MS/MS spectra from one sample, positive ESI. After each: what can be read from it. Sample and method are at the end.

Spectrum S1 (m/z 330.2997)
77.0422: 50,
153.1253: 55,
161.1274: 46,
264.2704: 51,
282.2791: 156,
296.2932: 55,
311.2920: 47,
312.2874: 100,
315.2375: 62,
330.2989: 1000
Ion formula probably C19H40NO3+. Eluted at 7.1 min.

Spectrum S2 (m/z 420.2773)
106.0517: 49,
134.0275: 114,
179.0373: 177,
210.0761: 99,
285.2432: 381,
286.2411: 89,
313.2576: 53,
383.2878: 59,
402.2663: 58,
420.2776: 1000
Ion C21H42NO5S+, likely [M+H]+ of C21H41NO5S; structure open. This scan alone may not settle the call. Estimated probability 0.74. Eluted at 7.1 min.
Fragment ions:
- 420.2776 C21H42NO5S+ precursor
- 402.2663 C21H40NO4S+ loss of H2O
- 313.2576 C19H37OS+
- 285.2432 C17H33O3+
- 179.0373 C6H11O4S+
- 134.0275 C4H8NO2S+
Possible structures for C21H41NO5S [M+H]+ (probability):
- CCCCCCCCCCCCCC(=O)OCC(O)CSCC(NC)C(=O)O (in silico) 0.11
- something else 0.89

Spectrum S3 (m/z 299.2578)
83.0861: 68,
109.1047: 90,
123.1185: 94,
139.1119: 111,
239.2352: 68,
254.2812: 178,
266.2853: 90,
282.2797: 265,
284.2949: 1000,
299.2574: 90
Ion formula probably C18H35O3+. This scan alone may not settle the call. Some main peaks are unassigned, so the spectrum may be mixed. Eluted at 7.1 min.

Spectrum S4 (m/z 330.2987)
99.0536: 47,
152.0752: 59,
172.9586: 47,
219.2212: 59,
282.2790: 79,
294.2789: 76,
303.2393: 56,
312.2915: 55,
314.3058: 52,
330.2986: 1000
Ion formula probably C19H40NO3+. Eluted at 7.1 min.

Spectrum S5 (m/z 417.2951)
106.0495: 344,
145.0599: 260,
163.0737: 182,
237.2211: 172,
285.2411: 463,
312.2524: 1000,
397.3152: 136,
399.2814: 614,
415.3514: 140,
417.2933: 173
Ion formula probably C21H41N2O6+. Estimated probability 0.57. Eluted at 7.1 min.
Fragment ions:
- 417.2933 C21H41N2O6+ precursor
- 399.2814 C21H39N2O5+ loss of H2O
- 312.2524 C18H34NO3+
- 285.2411 C17H33O3+
- 237.2211 C16H29O+
- 163.0737 C10H11O2+
- 145.0599 C5H9N2O3+
- 106.0495 C3H8NO3+

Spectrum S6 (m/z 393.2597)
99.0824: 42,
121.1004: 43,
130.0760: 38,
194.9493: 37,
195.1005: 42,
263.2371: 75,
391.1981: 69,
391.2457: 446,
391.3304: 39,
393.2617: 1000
Ranked ion formulas (unconfirmed): C21H38NaO5+, score 0.08. Eluted at 7.1 min.

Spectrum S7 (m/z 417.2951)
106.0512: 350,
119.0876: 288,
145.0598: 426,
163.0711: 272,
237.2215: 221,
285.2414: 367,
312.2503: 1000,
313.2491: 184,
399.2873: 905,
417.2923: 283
Ion formula probably C21H41N2O6+. Estimated probability 0.57. Eluted at 7.2 min.
Fragment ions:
- 417.2923 C21H41N2O6+ precursor
- 399.2873 C21H39N2O5+ loss of H2O
- 313.2491 C17H33N2O3+
- 312.2503 C18H34NO3+
- 285.2414 C17H33O3+
- 237.2215 C16H29O+
- 163.0711 C5H11N2O4+
- 145.0598 C5H9N2O3+

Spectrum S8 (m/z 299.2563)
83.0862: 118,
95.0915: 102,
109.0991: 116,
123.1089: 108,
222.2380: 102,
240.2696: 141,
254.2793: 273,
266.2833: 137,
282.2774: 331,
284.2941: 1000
Ion formula probably C18H35O3+. Some main peaks are unassigned, so the spectrum may be mixed. Eluted at 7.2 min.

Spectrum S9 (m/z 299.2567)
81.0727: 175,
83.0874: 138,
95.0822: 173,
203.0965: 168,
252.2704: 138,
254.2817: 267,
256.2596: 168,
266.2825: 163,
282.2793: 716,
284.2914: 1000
Ion formula probably C18H35O3+. This scan alone may not settle the call. Some main peaks are unassigned, so the spectrum may be mixed. Eluted at 7.2 min.

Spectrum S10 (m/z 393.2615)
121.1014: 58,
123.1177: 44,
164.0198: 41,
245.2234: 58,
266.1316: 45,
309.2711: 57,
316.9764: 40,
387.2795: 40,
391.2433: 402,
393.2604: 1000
Small ions: 123.1177 C9H15+, 121.1014 C9H13+. Eluted at 7.2 min.

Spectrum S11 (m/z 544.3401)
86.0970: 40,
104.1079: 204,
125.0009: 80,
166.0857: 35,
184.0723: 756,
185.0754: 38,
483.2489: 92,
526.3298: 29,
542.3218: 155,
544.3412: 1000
Probably LPC 20:4, C28H50NO7P, as [M+H]+. Estimated probability 0.71. Eluted at 7.2 min.
Fragment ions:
- 544.3412 C28H51NO7P+ precursor
- 184.0723 C5H15NO4P+
- 166.0857 C9H12NO2+
- 125.0009 C2H6O4P+
- 104.1079 C5H14NO+
- 86.0970 C5H12N+

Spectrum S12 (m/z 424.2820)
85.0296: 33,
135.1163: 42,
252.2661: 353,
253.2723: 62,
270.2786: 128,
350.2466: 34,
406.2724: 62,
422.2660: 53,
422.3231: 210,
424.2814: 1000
Probably LPE O-15:1, C20H42NO6P, as [M+H]+. Estimated probability 0.70. Eluted at 7.2 min.
Fragment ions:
- 424.2814 C20H43NO6P+ precursor
- 406.2724 C20H41NO5P+ loss of H2O
- 350.2466 C17H37NO4P+ loss of C3H6O2
- 270.2786 C17H36NO+
- 252.2661 C17H34N+
- 135.1163 C10H15+
- 85.0296 C4H5O2+

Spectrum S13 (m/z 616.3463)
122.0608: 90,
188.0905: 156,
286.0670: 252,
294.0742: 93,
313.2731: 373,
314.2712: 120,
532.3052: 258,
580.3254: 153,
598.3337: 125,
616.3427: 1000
Ion C27H55NO12P+, likely [M+H]+ of C27H54NO12P; structure open. Likely class: Glycerophospholipids. Estimated probability 0.81. Eluted at 7.2 min.
Fragment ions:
- 616.3427 C27H55NO12P+ precursor
- 598.3337 C27H53NO11P+ loss of H2O
- 580.3254 C27H51NO10P+ loss of 2 H2O
- 532.3052 C26H47NO8P+ loss of CH8O4
- 313.2731 C19H37O3+
- 188.0905 C8H14NO4+
- 122.0608 C7H8NO+
Possible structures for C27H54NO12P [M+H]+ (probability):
- CCCCCCCCCCCCCCCC(=O)OCC(O)COP(=O)(O)OCCNCC1(O)OCC(O)C(O)C1O 0.34
- CCCCCCCCCCCCCCCC(=O)OC(CO)COP(=O)(O)OCCNCC1(O)OCC(O)C(O)C1O 0.12
- something else 0.54

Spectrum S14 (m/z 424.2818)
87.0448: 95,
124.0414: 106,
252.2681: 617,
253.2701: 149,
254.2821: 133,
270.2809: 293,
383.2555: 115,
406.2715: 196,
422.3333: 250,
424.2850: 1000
Ion formula probably C20H43NO6P+. Estimated probability 0.57. Eluted at 7.3 min.
Fragment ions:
- 424.2850 C20H43NO6P+ precursor
- 406.2715 C20H41NO5P+ loss of H2O
- 383.2555 C18H40O6P+ loss of C2H3N
- 270.2809 C17H36NO+
- 254.2821 C17H36N+
- 252.2681 C17H34N+
- 87.0448 C4H7O2+

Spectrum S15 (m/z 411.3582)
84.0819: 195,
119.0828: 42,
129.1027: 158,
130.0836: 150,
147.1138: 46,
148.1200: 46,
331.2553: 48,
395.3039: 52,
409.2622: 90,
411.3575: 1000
Ion C24H47N2O3+, likely [M+H]+ of C24H46N2O3; structure open. Eluted at 7.3 min.

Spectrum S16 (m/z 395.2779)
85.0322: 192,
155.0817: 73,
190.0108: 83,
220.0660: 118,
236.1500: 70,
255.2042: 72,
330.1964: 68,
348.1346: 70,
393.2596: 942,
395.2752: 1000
No annotation. Eluted at 7.3 min.

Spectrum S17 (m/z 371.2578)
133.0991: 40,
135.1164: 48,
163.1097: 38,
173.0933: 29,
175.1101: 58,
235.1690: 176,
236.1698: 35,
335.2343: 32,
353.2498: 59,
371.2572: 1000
[M+H]+ of C24H34O3, probably 3-oxochola-4,6-dien-24-oate, CC(CCC(=O)O)C1CCC2C3C=CC4=CC(=O)CCC4(C)C3CCC12C. Estimated probability 0.80. Eluted at 7.3 min.
Fragment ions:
- 371.2572 C24H35O3+ precursor
- 353.2498 C24H33O2+ loss of H2O
- 335.2343 C24H31O+ loss of 2 H2O
- 235.1690 C15H23O2+
- 175.1101 C12H15O+
- 135.1164 C10H15+
Possible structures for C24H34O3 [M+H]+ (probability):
- 3-oxochola-4,6-dien-24-oate, CC(CCC(=O)O)C1CCC2C3C=CC4=CC(=O)CCC4(C)C3CCC12C 0.80
- C=CCC1CC2=CC(=O)CCC2(C)C2CCC3(C)C(CC(=O)O)CCC3C12 0.03
- something else 0.17

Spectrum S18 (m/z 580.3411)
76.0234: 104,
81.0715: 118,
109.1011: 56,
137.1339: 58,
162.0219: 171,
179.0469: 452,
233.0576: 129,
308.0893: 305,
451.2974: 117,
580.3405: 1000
Tentatively CC(C)=CCCC(C)=CCCC(C)=CCCC(C)=CCSCC(NC(=O)CCC(N)C(=O)O)C(=O)NCC(=O)O or a related isomer (C30H49N3O6S, [M+H]+). Estimated probability 0.65. Eluted at 7.3 min.
Fragment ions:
- 580.3405 C30H50N3O6S+ precursor
- 451.2974 C25H43N2O3S+
- 179.0469 C5H11N2O3S+
- 162.0219 C5H8NO3S+
- 109.1011 C8H13+
Possible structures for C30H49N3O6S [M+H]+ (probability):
- CC(C)=CCCC(C)=CCCC(C)=CCCC(C)=CCSCC(NC(=O)CCC(N)C(=O)O)C(=O)NCC(=O)O 0.65
- CC(C)=CCCC(C)=CCCC(C)=CCCC(C)=CCNC(CCC(=O)NC(CS)C(=O)NCC(=O)O)C(=O)O 0.09
- something else 0.26

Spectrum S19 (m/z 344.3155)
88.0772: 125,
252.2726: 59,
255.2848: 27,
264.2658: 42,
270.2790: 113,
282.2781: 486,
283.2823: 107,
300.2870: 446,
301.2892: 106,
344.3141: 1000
Composition C20H42NO3+; not identified further. This scan alone may not settle the call. Estimated probability 0.97. Eluted at 7.3 min.
Fragment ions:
- 344.3141 C20H42NO3+ precursor
- 300.2870 C18H38NO2+ loss of C2H4O
- 282.2781 C18H36NO+ loss of C2H6O2
- 270.2790 C17H36NO+ loss of C3H6O2
- 264.2658 C18H34N+ loss of C2H8O3

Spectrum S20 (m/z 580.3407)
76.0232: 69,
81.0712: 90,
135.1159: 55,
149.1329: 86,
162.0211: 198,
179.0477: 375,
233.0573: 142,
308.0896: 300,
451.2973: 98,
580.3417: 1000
Tentatively CC(C)=CCCC(C)=CCCC(C)=CCCC(C)=CCSCC(NC(=O)CCC(N)C(=O)O)C(=O)NCC(=O)O or a related isomer (C30H49N3O6S, [M+H]+). Likely class: Carboxylic acids and derivatives. Estimated probability 0.65. Eluted at 7.3 min.
Fragment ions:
- 580.3417 C30H50N3O6S+ precursor
- 451.2973 C25H43N2O3S+
- 162.0211 C5H8NO3S+
- 149.1329 C11H17+
- 135.1159 C10H15+
- 81.0712 C6H9+
Possible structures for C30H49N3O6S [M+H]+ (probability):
- CC(C)=CCCC(C)=CCCC(C)=CCCC(C)=CCSCC(NC(=O)CCC(N)C(=O)O)C(=O)NCC(=O)O 0.65
- CC(C)=CCCC(C)=CCCC(C)=CCCC(C)=CCNC(CCC(=O)NC(CS)C(=O)NCC(=O)O)C(=O)O 0.09
- something else 0.26

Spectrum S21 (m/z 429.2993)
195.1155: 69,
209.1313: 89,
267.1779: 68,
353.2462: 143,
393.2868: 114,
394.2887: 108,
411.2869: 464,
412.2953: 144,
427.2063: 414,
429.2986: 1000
Ion formula probably C27H41O4+. Estimated probability 0.82. Eluted at 7.3 min.
Fragment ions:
- 429.2986 C27H41O4+ precursor
- 411.2869 C27H39O3+ loss of H2O
- 353.2462 C24H33O2+ loss of C3H8O2
- 209.1313 C16H17+
- 195.1155 C15H15+

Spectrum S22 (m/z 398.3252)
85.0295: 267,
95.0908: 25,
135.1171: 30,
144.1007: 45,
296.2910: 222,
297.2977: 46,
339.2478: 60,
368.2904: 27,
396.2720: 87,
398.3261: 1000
Ion formula probably C23H44NO4+. Eluted at 7.3 min.

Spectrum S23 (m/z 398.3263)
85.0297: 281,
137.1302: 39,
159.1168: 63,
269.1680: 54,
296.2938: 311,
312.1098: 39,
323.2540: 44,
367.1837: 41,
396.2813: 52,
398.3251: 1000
Ion formula probably C23H44NO4+. Eluted at 7.4 min.

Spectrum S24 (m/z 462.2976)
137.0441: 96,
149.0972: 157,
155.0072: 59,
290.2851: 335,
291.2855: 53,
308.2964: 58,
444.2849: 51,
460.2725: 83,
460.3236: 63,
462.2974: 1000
Tentatively the lipid LPE O-18:3 (C23H44NO6P, [M+H]+). This scan alone may not settle the call. Estimated probability 0.69. Eluted at 7.4 min.
Fragment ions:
- 462.2974 C23H45NO6P+ precursor
- 444.2849 C23H43NO5P+ loss of H2O
- 308.2964 C20H38NO+
- 290.2851 C20H36N+
- 149.0972 C10H13O+

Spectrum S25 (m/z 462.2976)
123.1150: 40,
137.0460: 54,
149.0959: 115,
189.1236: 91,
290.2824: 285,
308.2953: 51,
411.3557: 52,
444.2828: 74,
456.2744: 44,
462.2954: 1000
Tentatively the lipid LPE O-18:3 (C23H44NO6P, [M+H]+). This scan alone may not settle the call. Estimated probability 0.69. Eluted at 7.4 min.
Fragment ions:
- 462.2954 C23H45NO6P+ precursor
- 444.2828 C23H43NO5P+ loss of H2O
- 308.2953 C20H38NO+
- 290.2824 C20H36N+
- 149.0959 C10H13O+
- 123.1150 C9H15+

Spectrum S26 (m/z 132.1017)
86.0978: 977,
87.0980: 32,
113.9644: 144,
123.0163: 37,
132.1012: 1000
Composition C6H14NO2+; not identified further. This scan alone may not settle the call. Eluted at 7.4 min.

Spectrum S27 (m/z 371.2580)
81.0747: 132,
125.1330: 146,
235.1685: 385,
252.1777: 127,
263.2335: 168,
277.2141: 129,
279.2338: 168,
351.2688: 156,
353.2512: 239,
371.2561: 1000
Ion formula probably C24H35O3+. Eluted at 7.4 min.

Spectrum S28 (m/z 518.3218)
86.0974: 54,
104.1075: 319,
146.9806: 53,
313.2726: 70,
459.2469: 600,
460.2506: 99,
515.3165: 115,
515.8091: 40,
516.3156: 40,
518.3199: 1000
Tentatively the lipid LPC 16:0 (C24H50NO7P, [M+Na]+). Estimated probability 0.66. Eluted at 7.5 min.
Fragment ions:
- 518.3199 C24H50NNaO7P+ precursor
- 459.2469 C21H41NaO7P+ loss of C3H9N
- 313.2726 C19H37O3+
- 146.9806 C2H5NaO4P+
- 104.1075 C5H14NO+
- 86.0974 C5H12N+

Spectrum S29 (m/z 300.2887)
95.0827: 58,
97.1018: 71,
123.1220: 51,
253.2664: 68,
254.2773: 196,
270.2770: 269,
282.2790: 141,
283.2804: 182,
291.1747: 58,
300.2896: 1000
Composition C18H38NO2+; not identified further. Eluted at 7.5 min.

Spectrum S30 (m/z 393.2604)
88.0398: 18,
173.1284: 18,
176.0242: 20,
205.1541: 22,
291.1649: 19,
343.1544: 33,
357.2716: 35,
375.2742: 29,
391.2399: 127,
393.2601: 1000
Ion formula probably C21H38NaO5+. This ion alone may not settle the call. Eluted at 7.5 min.

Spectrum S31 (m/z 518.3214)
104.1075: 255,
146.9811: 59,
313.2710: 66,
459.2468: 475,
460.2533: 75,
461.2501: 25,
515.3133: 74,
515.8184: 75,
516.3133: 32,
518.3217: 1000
Tentatively the lipid LPC 16:0 (C24H50NO7P, [M+Na]+). Estimated probability 0.67. Eluted at 7.5 min.
Fragment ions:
- 518.3217 C24H50NNaO7P+ precursor
- 459.2468 C21H41NaO7P+ loss of C3H9N
- 313.2710 C19H37O3+
- 146.9811 C2H5NaO4P+
- 104.1075 C5H14NO+

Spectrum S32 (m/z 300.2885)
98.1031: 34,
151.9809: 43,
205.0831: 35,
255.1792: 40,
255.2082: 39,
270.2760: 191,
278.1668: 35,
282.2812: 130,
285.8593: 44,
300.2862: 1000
Composition C18H38NO2+; not identified further. Eluted at 7.5 min.

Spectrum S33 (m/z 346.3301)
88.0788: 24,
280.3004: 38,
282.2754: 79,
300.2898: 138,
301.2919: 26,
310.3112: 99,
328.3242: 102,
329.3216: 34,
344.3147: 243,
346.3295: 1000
Composition C20H44NO3+; not identified further. This scan alone may not settle the call. Eluted at 7.5 min.

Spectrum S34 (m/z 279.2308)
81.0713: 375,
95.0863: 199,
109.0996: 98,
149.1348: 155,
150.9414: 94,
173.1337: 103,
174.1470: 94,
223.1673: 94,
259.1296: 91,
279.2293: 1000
Composition C18H31O2+; not identified further. Eluted at 7.5 min.

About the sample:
Organism or sample type: Mus musculus
Instrument: maXis
Preparation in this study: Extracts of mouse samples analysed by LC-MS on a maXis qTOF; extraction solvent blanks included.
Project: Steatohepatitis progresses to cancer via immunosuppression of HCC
